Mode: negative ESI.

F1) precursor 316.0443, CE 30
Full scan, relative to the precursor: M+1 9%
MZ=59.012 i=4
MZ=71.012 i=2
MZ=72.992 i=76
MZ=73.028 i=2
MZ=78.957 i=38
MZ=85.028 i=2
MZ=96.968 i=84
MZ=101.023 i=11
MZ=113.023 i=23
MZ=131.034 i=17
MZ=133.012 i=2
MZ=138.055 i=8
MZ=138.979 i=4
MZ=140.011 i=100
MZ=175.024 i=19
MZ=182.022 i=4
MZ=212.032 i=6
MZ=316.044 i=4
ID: Formula candidates: C8H15NO10P-, score 0.58. The first would be C8H16NO10P as [M-H]-. Assuming C8H15NO10P-: assigned ions: 212.032 C5H11NO6P-, 175.024 C6H7O6-, 140.011 C2H7NO4P-, 138.979 C2H4O5P-, 138.055 C7H8NO2-, 131.034 C5H7O4-, 113.023 C5H5O3-, 101.023 C4H5O3-, 96.968 H2O4P-, 78.957 O3P-, 72.992 C2HO3-, 59.012 C2H3O2-. Losses from the precursor: C2H8NO4P to 175.024, C6H8O6 to 140.011. RT 1.2 min.

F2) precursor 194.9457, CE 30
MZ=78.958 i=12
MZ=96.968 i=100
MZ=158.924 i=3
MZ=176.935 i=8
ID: Reads as inorganic or metal-containing ion. RT 1.3 min.

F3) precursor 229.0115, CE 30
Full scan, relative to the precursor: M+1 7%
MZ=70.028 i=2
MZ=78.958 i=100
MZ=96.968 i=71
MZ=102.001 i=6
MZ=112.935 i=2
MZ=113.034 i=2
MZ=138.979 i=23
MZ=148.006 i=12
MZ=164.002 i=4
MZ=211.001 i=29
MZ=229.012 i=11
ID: Tentatively Ribose-5-phosphate, O=CC(O)C(O)C(O)COP(=O)(O)O (C5H11O8P, [M-H]-). RT 1.3 min.
Ranked candidates for C5H11O8P [M-H]-: Ribose-5-phosphate, O=CC(O)C(O)C(O)COP(=O)(O)O (0.57); Ribose 5-phosphate, O=P(O)(O)OCC1OC(O)C(O)C1O (0.08); other (0.35)
Peak assignments: 78.958 O3P-; 96.968 H2O4P-; 138.979 C2H4O5P- (loss of C3H6O3); 211.001 C5H8O7P- (loss of H2O); 229.012 precursor

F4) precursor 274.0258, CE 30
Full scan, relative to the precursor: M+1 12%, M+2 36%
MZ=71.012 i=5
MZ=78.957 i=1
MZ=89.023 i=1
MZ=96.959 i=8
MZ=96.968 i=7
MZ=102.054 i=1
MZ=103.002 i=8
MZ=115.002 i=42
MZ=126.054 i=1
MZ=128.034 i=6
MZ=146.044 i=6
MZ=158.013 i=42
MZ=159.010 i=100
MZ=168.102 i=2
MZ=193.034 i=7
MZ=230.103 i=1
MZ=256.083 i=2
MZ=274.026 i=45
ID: Formula candidates: C7H14ClNO6P-, score 0.09. RT 1.2 min.

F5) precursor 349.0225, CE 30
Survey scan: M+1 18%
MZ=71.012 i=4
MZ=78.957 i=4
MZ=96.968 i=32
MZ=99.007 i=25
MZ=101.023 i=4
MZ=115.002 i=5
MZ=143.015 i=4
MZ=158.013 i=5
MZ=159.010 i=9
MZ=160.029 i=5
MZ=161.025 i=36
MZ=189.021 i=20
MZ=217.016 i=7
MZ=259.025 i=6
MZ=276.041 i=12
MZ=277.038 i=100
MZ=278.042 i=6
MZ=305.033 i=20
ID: Losses from the precursor: CO2 to 305.033. Fragments with one fitting formula: 115.002 C4H3O4-. RT 1.2 min.

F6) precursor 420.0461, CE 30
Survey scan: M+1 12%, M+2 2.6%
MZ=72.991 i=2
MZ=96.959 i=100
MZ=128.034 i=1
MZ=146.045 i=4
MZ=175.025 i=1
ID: Formula candidates: C11H20NO12P2-, score 0.45; C15H13F3N3O6S-, score 0.14. RT 1.2 min.

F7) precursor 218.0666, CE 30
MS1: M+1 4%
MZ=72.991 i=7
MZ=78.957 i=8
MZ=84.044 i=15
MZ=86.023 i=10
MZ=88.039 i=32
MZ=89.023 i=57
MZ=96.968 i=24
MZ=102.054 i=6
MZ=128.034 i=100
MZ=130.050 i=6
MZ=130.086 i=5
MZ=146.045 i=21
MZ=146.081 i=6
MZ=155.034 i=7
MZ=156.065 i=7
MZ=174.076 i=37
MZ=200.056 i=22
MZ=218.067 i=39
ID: Tentatively N-lactoylglutamic acid, CC(O)C(=O)NC(CCC(=O)O)C(=O)O (C8H13NO6, [M-H]-). Class: Carboxylic acids and derivatives. RT 1.3 min.
Ranked candidates for C8H13NO6 [M-H]-: N-lactoylglutamic acid, CC(O)C(=O)NC(CCC(=O)O)C(=O)O (0.52); 2-[(2-methoxyacetyl)amino]pentanedioic acid, COCC(=O)NC(CCC(=O)O)C(=O)O (0.14); other (0.34)
Peak assignments: 72.991 C2HO3-; 84.044 C4H6NO-; 86.023 C3H4NO2-; 88.039 C3H6NO2-; 89.023 C3H5O3-; 102.054 C4H8NO2-; 128.034 C5H6NO3- (loss of C3H6O3); 130.050 C5H8NO3- (loss of C3H4O3); 130.086 C6H12NO2- (loss of C2O4); 146.045 C5H8NO4- (loss of C3H4O2); 146.081 C6H12NO3- (loss of C2O3); 155.034 C7H7O4- (loss of CH5NO2); 156.065 C7H10NO3- (loss of CH2O3); 174.076 C7H12NO4- (loss of CO2); 200.056 C8H10NO5- (loss of H2O); 218.067 precursor

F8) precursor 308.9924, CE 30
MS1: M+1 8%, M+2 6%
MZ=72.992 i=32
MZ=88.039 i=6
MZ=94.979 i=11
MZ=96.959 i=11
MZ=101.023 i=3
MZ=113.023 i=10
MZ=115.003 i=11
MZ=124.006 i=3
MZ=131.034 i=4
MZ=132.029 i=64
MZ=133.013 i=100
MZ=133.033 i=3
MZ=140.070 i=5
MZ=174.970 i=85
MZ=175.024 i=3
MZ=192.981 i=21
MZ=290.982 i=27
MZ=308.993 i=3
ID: Tentative composition C9H9O10S-. RT 1.2 min.
Peak assignments: 72.992 C2HO3-; 94.979 CH3O3S-; 96.959 HO4S-; 113.023 C5H5O3-; 115.003 C4H3O4-; 133.013 C4H5O5-; 192.981 C5H5O6S-; 290.982 C9H7O9S- (loss of H2O); 308.993 precursor

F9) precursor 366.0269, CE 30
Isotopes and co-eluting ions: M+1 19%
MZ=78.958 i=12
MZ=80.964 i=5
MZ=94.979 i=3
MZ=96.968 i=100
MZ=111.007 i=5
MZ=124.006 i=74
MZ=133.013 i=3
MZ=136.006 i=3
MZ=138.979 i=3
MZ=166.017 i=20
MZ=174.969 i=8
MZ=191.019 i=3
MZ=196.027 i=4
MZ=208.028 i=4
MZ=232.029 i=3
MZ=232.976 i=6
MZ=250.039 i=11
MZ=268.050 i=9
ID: Likely formula C8H18NO11PS ([M-H]-, ion C8H17NO11PS-). RT 1.2 min.
Ranked candidates for C8H18NO11PS [M-H]-: O=C(CNCCS(=O)(=O)O)C(O)C(O)C(O)COP(=O)(O)O (in silico) (0.06); O=P(O)(O)OCC1OC(O)C(NCCS(=O)(=O)O)C(O)C1O (in silico) (0.05); O=P(O)(O)OCC1OC(O)(CNCCS(=O)(=O)O)C(O)C1O (in silico) (0.04); other (0.85)
Peak assignments: 78.958 O3P-; 80.964 HO3S-; 96.968 H2O4P-; 111.007 C5H3O3-; 124.006 C2H6NO3S-; 166.017 C4H8NO4S-; 174.969 C5H3O5S-; 232.976 C7H5O7S-; 268.050 C8H14NO7S- (loss of H3PO4)

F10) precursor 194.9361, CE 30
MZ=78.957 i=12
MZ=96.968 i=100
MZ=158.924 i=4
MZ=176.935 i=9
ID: Reads as inorganic or metal-containing ion. The spectrum may be mixed. RT 1.3 min.

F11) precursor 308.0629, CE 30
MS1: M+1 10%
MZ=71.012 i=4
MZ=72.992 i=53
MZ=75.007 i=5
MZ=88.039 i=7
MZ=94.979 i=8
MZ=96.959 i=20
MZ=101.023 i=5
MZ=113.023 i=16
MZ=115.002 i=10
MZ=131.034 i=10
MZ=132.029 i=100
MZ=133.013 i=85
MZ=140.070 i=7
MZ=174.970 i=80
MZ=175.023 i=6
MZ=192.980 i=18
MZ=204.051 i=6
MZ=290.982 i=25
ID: Formula candidates: C10H14NO10-, score 0.29; C7H20NO8P2-, score 0.10. Losses from the precursor: C6H8O6 to 132.029. Fragments with one fitting formula: 115.002 C4H3O4-, 88.039 C3H6NO2-, 72.992 C2HO3-. RT 1.2 min.

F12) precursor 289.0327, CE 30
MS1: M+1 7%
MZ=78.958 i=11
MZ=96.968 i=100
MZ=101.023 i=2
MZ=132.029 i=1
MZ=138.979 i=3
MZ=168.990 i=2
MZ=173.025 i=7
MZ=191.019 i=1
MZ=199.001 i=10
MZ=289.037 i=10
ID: Tentatively Sedoheptulose 7-phosphate, O=C(CO)C(O)C(O)C(O)C(O)COP(=O)(O)O (C7H15O10P, [M-H]-). Class: Organooxygen compounds. RT 1.3 min.
Ranked candidates for C7H15O10P [M-H]-: Sedoheptulose 7-phosphate, O=C(CO)C(O)C(O)C(O)C(O)COP(=O)(O)O (0.55); O=P(O)(O)OCC1OC(O)(CO)C(O)C(O)C1O (0.05); other (0.40)
Peak assignments: 78.958 O3P-; 96.968 H2O4P-; 199.001 C4H8O7P- (loss of C3H6O3)

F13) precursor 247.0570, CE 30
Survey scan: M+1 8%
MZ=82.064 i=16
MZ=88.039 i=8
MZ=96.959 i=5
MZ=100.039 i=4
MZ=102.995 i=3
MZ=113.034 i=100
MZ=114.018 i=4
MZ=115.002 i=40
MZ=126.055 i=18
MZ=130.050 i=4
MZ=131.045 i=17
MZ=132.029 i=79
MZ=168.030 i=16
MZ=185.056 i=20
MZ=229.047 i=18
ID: Likely Aspartyl-Aspartate, NC(CC(=O)O)C(=O)NC(CC(=O)O)C(=O)O or a close isomer (C8H12N2O7, [M-H]-). Class: Carboxylic acids and derivatives. RT 1.2 min.
Ranked candidates for C8H12N2O7 [M-H]-: Aspartyl-Aspartate, NC(CC(=O)O)C(=O)NC(CC(=O)O)C(=O)O (0.81); 2-((S)-3-Amino-3-carboxypropanamido)succinic acid, NC(CC(=O)NC(CC(=O)O)C(=O)O)C(=O)O (0.05); other (0.14)
Peak assignments: 82.064 C5H8N-; 88.039 C3H6NO2-; 113.034 C4H5N2O2-; 114.018 C4H4NO3-; 115.002 C4H3O4-; 126.055 C6H8NO2-; 131.045 C4H7N2O3-; 132.029 C4H6NO4-; 168.030 C7H6NO4- (loss of CH5NO3); 185.056 C7H9N2O4- (loss of CH2O3); 229.047 C8H9N2O6- (loss of H2O)

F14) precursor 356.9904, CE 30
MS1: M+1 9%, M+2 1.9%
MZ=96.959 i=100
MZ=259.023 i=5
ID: Reads as inorganic or metal-containing ion. A better scan would help confirm this. RT 1.2 min.

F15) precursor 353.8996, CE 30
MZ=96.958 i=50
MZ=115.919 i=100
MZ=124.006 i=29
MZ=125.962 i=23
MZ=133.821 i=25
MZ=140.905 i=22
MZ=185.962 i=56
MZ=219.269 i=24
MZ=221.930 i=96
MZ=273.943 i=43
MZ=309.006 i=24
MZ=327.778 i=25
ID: Reads as inorganic or metal-containing ion. RT 1.2 min.

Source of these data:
Organism or sample type: Mus musculus
Acquired on: Thermo Q Exactive Orbitrap
Run details: time: day 21 after surgery; method: negative mode; strain: C57BL/6; treatment: unilateral ischemia-reperfusion (UIR); material: kidney; chromatography: Reversed phase; ACQUITY UPLC® HSS T3 column
Dataset: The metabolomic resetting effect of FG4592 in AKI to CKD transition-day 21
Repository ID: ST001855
